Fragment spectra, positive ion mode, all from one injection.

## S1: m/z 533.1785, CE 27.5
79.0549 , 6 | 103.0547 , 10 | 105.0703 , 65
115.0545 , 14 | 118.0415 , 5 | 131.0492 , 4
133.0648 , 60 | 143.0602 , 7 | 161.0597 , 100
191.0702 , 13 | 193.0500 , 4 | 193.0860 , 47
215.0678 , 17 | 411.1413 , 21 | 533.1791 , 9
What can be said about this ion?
Fragments with one fitting formula: 143.0602 C9H7N2+, 115.0545 C9H7+, 105.0703 C8H9+, 103.0547 C8H7+. No formula scored well. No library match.

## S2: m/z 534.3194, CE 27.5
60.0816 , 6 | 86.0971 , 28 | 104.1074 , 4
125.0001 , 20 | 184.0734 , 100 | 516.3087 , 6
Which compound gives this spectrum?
Likely the lipid PC 18:2 (C26H48NO8P, [M+H]+).
Peaks:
- 516.3087: C26H47NO7P+ (loss of H2O)
- 184.0734: C5H15NO4P+
- 125.0001: C2H6O4P+
- 104.1074: C5H14NO+
- 86.0971: C5H12N+
- 60.0816: C3H10N+

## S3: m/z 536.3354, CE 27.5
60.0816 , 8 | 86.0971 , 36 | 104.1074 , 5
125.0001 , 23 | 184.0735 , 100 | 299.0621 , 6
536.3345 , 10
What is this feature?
Likely formula C26H50NO8P ([M+H]+, ion C26H51NO8P+). Likely class: Glycerophospholipids.
Peaks:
- 536.3345: C26H51NO8P+ precursor
- 184.0735: C5H15NO4P+
- 125.0001: C2H6O4P+
- 104.1074: C5H14NO+
- 86.0971: C5H12N+
- 60.0816: C3H10N+

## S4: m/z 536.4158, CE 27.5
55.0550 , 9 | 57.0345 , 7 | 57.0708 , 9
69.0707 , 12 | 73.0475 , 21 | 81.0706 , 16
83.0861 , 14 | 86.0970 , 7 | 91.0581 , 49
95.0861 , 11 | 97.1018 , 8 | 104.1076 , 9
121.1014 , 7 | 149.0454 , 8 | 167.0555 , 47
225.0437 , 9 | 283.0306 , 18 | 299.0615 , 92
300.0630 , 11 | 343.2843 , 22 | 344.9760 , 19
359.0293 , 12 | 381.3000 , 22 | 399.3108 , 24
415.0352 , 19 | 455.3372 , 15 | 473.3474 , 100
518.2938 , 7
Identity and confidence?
Tentative composition C28H58NO8+. Some main peaks are unassigned, so the spectrum may be mixed.

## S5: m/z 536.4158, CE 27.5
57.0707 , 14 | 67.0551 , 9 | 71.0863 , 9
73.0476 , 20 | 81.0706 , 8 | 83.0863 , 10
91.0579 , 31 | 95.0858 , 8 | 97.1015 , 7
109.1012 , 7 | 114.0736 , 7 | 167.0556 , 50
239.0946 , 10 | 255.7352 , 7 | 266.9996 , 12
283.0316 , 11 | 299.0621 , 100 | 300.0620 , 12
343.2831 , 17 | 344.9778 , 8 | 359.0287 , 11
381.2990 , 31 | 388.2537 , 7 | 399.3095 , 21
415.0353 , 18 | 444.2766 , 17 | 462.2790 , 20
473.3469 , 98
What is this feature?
Tentative composition C28H58NO8+. Some main peaks are unassigned, so the spectrum may be mixed.

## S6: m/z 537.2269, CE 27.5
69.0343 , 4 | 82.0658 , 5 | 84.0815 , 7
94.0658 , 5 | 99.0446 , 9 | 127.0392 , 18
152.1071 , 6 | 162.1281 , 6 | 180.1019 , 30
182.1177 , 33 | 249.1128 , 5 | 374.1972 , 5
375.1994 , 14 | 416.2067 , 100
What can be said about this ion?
Fragments with one fitting formula: 162.1281 C11H16N+, 152.1071 C9H14NO+, 127.0392 C6H7O3+, 99.0446 C5H7O2+. Formula candidates: C26H37N2O8S+, score 0.17. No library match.

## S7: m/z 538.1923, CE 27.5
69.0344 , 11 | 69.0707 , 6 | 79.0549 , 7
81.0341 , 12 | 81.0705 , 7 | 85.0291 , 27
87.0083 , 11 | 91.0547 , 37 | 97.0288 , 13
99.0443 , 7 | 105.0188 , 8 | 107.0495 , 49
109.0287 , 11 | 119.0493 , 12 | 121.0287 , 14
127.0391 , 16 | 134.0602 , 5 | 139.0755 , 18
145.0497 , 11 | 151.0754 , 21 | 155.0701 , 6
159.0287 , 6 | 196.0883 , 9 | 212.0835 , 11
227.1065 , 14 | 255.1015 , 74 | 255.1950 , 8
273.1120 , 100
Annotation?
Likely formula C25H28O12 ([M+NH4]+, ion C25H32NO12+).
Peaks:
- 273.1120: C16H17O4+
- 255.1950: C15H27O3+
- 255.1015: C16H15O3+
- 227.1065: C15H15O2+
- 212.0835: C14H12O2+•
- 159.0287: C6H7O5+
- 155.0701: C8H11O3+
- 151.0754: C9H11O2+
- 145.0497: C6H9O4+
- 139.0755: C8H11O2+
- 127.0391: C6H7O3+
- 121.0287: C7H5O2+
- 119.0493: C8H7O+
- 109.0287: C6H5O2+
- 107.0495: C7H7O+
- 105.0188: C3H5O4+
- 99.0443: C5H7O2+
- 97.0288: C5H5O2+
- 91.0547: C7H7+
- 87.0083: C3H3O3+
- 85.0291: C4H5O2+
- 81.0705: C6H9+
- 81.0341: C5H5O+
- 79.0549: C6H7+
- 69.0707: C5H9+
- 69.0344: C4H5O+

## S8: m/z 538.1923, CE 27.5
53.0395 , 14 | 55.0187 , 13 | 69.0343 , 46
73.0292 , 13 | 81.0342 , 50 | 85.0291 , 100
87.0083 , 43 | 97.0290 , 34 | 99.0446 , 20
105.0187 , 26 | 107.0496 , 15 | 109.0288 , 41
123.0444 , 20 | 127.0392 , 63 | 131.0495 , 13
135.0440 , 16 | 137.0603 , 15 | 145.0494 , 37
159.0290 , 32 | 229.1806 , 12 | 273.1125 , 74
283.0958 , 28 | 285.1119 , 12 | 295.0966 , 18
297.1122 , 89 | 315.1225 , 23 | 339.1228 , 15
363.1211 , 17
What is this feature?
Likely formula C25H28O12 ([M+NH4]+, ion C25H32NO12+).
Peaks:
- 339.1228: C20H19O5+
- 315.1225: C18H19O5+
- 297.1122: C18H17O4+
- 295.0966: C18H15O4+
- 285.1119: C17H17O4+
- 283.0958: C17H15O4+
- 273.1125: C16H17O4+
- 229.1806: C13H25O3+
- 159.0290: C6H7O5+
- 145.0494: C6H9O4+
- 137.0603: C8H9O2+
- 135.0440: C8H7O2+
- 131.0495: C9H7O+
- 127.0392: C6H7O3+
- 123.0444: C7H7O2+
- 109.0288: C6H5O2+
- 107.0496: C7H7O+
- 105.0187: C3H5O4+
- 99.0446: C5H7O2+
- 97.0290: C5H5O2+
- 87.0083: C3H3O3+
- 85.0291: C4H5O2+
- 81.0342: C5H5O+
- 73.0292: C3H5O2+
- 69.0343: C4H5O+
- 55.0187: C3H3O+
- 53.0395: C4H5+

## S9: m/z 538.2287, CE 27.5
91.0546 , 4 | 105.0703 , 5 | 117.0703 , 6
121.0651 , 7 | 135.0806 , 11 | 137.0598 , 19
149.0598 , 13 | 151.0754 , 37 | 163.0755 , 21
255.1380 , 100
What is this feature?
Likely formula C26H32O11 ([M+NH4]+, ion C26H36NO11+).
Chance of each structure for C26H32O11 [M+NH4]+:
- Matairesinoside, COc1cc(CC2COC(=O)C2Cc2ccc(OC3OC(CO)C(O)C(O)C3O)c(OC)c2)ccc1O, p=10%
- COCC=Cc1cc2c(cc1OC1OC(CO)C(O)C(O)C1O)C(CO)C(c1ccc(O)c(OC)c1)O2, p=5%
- COc1cc(CC(CO)c2cc(C=CC=O)cc(OC)c2OC2OC(CO)C(O)C(O)C2O)ccc1O, p=5%
- something else, p=80%
Peaks:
- 255.1380: C17H19O2+
- 163.0755: C10H11O2+
- 151.0754: C9H11O2+
- 149.0598: C9H9O2+
- 137.0598: C8H9O2+
- 135.0806: C9H11O+
- 121.0651: C8H9O+
- 117.0703: C9H9+
- 105.0703: C8H9+
- 91.0546: C7H7+

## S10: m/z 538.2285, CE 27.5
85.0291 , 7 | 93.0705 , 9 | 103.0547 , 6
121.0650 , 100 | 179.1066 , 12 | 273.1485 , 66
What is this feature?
Tentative composition C26H36NO11+.
Peaks:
- 273.1485: C17H21O3+
- 179.1066: C11H15O2+
- 121.0650: C8H9O+
- 103.0547: C8H7+
- 93.0705: C7H9+
- 85.0291: C4H5O2+

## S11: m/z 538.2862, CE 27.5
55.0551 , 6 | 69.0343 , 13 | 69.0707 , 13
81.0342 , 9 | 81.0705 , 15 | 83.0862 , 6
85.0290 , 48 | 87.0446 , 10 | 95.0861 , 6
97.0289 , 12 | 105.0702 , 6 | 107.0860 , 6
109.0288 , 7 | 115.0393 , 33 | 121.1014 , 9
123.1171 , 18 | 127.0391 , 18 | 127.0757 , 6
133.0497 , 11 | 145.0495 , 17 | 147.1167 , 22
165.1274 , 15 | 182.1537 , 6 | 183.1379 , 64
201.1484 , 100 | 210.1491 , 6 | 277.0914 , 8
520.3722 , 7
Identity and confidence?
Likely formula C24H40O12 ([M+NH4]+, ion C24H44NO12+).
Peaks:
- 277.0914: C11H17O8+
- 210.1491: C12H20NO2+
- 201.1484: C11H21O3+
- 183.1379: C11H19O2+
- 182.1537: C11H20NO+
- 165.1274: C11H17O+
- 147.1167: C11H15+
- 145.0495: C6H9O4+
- 133.0497: C5H9O4+
- 127.0757: C7H11O2+
- 127.0391: C6H7O3+
- 123.1171: C9H15+
- 121.1014: C9H13+
- 115.0393: C5H7O3+
- 109.0288: C6H5O2+
- 107.0860: C8H11+
- 105.0702: C8H9+
- 97.0289: C5H5O2+
- 95.0861: C7H11+
- 87.0446: C4H7O2+
- 85.0290: C4H5O2+
- 83.0862: C6H11+
- 81.0705: C6H9+
- 81.0342: C5H5O+
- 69.0707: C5H9+
- 69.0343: C4H5O+
- 55.0551: C4H7+

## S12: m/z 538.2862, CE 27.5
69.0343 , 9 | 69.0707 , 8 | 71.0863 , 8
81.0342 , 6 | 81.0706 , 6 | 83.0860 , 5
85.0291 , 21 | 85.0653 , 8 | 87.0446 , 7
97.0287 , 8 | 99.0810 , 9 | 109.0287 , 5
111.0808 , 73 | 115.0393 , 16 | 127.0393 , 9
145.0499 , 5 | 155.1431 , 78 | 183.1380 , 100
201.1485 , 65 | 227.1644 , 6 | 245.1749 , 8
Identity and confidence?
Likely formula C24H40O12 ([M+NH4]+, ion C24H44NO12+).
Peaks:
- 245.1749: C13H25O4+
- 227.1644: C13H23O3+
- 201.1485: C11H21O3+
- 183.1380: C11H19O2+
- 155.1431: C10H19O+
- 145.0499: C6H9O4+
- 127.0393: C6H7O3+
- 115.0393: C5H7O3+
- 111.0808: C7H11O+
- 109.0287: C6H5O2+
- 99.0810: C6H11O+
- 97.0287: C5H5O2+
- 87.0446: C4H7O2+
- 85.0653: C5H9O+
- 85.0291: C4H5O2+
- 83.0860: C6H11+
- 81.0706: C6H9+
- 81.0342: C5H5O+
- 71.0863: C5H11+
- 69.0707: C5H9+
- 69.0343: C4H5O+

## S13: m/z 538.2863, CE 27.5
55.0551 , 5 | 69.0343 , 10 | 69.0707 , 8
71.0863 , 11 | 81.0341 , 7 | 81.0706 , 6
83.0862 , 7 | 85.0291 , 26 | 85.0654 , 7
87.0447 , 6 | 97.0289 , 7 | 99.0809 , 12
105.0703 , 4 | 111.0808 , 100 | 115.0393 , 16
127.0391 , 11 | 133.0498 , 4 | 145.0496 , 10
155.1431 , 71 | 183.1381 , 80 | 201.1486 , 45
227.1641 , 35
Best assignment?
Likely formula C24H40O12 ([M+NH4]+, ion C24H44NO12+).
Peaks:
- 227.1641: C13H23O3+
- 201.1486: C11H21O3+
- 183.1381: C11H19O2+
- 155.1431: C10H19O+
- 145.0496: C6H9O4+
- 133.0498: C5H9O4+
- 127.0391: C6H7O3+
- 115.0393: C5H7O3+
- 111.0808: C7H11O+
- 105.0703: C8H9+
- 99.0809: C6H11O+
- 97.0289: C5H5O2+
- 87.0447: C4H7O2+
- 85.0654: C5H9O+
- 85.0291: C4H5O2+
- 83.0862: C6H11+
- 81.0706: C6H9+
- 81.0341: C5H5O+
- 71.0863: C5H11+
- 69.0707: C5H9+
- 69.0343: C4H5O+
- 55.0551: C4H7+

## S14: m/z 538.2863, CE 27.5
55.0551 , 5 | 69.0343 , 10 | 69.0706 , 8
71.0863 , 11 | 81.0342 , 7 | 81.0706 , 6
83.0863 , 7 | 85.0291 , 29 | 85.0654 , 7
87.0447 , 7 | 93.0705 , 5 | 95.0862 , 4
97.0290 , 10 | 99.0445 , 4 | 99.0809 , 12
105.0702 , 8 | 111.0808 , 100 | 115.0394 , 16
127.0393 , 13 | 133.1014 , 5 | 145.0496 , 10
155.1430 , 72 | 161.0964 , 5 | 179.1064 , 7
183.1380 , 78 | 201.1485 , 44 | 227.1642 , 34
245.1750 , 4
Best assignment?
Likely formula C24H40O12 ([M+NH4]+, ion C24H44NO12+).
Peaks:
- 245.1750: C13H25O4+
- 227.1642: C13H23O3+
- 201.1485: C11H21O3+
- 183.1380: C11H19O2+
- 179.1064: C11H15O2+
- 161.0964: C11H13O+
- 155.1430: C10H19O+
- 145.0496: C6H9O4+
- 133.1014: C10H13+
- 127.0393: C6H7O3+
- 115.0394: C5H7O3+
- 111.0808: C7H11O+
- 105.0702: C8H9+
- 99.0809: C6H11O+
- 99.0445: C5H7O2+
- 97.0290: C5H5O2+
- 95.0862: C7H11+
- 93.0705: C7H9+
- 87.0447: C4H7O2+
- 85.0654: C5H9O+
- 85.0291: C4H5O2+
- 83.0863: C6H11+
- 81.0706: C6H9+
- 81.0342: C5H5O+
- 71.0863: C5H11+
- 69.0706: C5H9+
- 69.0343: C4H5O+
- 55.0551: C4H7+

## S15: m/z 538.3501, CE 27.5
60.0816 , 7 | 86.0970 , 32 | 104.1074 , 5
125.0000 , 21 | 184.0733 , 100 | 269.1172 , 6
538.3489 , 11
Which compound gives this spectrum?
Likely formula C26H52NO8P ([M+H]+, ion C26H53NO8P+). Likely class: Glycerophospholipids.
Peaks:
- 538.3489: C26H53NO8P+ precursor
- 269.1172: C17H17O3+
- 184.0733: C5H15NO4P+
- 125.0000: C2H6O4P+
- 104.1074: C5H14NO+
- 86.0970: C5H12N+
- 60.0816: C3H10N+

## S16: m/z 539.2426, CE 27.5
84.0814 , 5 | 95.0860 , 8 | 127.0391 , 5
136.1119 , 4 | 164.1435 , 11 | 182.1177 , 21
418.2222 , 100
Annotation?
Fragments with one fitting formula: 164.1435 C11H18N+, 95.0860 C7H11+. Formula candidates: C26H39N2O8S+, score 0.46. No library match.

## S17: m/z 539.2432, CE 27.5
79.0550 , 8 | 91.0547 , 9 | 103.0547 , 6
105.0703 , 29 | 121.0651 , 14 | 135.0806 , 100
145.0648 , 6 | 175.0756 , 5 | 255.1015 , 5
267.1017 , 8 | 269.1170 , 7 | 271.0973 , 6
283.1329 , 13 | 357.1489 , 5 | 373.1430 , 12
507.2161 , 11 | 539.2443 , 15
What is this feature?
Losses from the precursor: CH4O to 507.2161. Formula candidates: C34H35O6+, score 0.78. If C34H35O6+: assigned ions: 507.2161 C33H31O5+, 373.1430 C24H21O4+, 357.1489 C24H21O3+, 283.1329 C18H19O3+, 271.0973 C16H15O4+, 269.1170 C17H17O3+, 267.1017 C17H15O3+, 255.1015 C16H15O3+, 175.0756 C11H11O2+, 145.0648 C10H9O+, 135.0806 C9H11O+, 121.0651 C8H9O+, 105.0703 C8H9+, 103.0547 C8H7+, 91.0547 C7H7+, 79.0550 C6H7+. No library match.

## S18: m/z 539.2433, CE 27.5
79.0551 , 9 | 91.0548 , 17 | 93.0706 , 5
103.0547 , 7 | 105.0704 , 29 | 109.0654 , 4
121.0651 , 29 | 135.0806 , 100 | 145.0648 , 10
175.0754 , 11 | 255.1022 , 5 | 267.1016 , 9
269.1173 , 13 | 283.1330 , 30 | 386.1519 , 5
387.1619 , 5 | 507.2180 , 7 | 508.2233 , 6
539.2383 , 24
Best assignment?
Fragments with one fitting formula: 135.0806 C9H11O+, 121.0651 C8H9O+, 105.0704 C8H9+, 103.0547 C8H7+, 91.0548 C7H7+. No formula scored well. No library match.

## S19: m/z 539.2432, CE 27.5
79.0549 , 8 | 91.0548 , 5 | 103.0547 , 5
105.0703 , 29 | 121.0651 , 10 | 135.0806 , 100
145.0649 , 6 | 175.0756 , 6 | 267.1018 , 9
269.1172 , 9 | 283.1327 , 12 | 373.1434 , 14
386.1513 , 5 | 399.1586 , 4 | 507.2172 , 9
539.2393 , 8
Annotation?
Formula candidates: C34H35O6+, score 0.81. The first would be C34H34O6 as [M+H]+. If C34H35O6+: main product ions: 507.2172 C33H31O5+, 399.1586 C26H23O4+, 373.1434 C24H21O4+, 283.1327 C18H19O3+, 269.1172 C17H17O3+, 267.1018 C17H15O3+, 175.0756 C11H11O2+, 145.0649 C10H9O+, 135.0806 C9H11O+, 121.0651 C8H9O+, 105.0703 C8H9+, 103.0547 C8H7+, 91.0548 C7H7+, 79.0549 C6H7+. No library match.

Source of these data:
Source given for the study: Stemona japonica
Instrument: Q Exactive
Data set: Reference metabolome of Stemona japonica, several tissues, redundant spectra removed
